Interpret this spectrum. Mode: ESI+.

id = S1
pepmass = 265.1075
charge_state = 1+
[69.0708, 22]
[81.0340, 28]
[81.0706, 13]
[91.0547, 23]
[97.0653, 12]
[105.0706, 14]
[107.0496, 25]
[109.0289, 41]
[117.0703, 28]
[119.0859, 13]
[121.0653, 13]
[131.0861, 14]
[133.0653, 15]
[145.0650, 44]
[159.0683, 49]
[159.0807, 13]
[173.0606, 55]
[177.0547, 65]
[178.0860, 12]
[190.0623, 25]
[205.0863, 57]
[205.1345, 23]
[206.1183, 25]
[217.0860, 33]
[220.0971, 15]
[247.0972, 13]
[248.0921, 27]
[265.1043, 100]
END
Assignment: Neutral losses: H2O to 247.0972, C2H4O2 to 205.0863, C5H8O4 to 133.0653. Fragments with one fitting formula: 131.0861 C10H11+, 121.0653 C8H9O+, 119.0859 C9H11+, 117.0703 C9H9+, 109.0289 C6H5O2+, 107.0496 C7H7O+, 105.0706 C8H9+, 97.0653 C6H9O+, 91.0547 C7H7+, 81.0706 C6H9+, 81.0340 C5H5O+. Elutes at 512 s.

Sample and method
Source: Cyrtopodium glutiniferum
Acquired on: Q Exactive Plus
Preparation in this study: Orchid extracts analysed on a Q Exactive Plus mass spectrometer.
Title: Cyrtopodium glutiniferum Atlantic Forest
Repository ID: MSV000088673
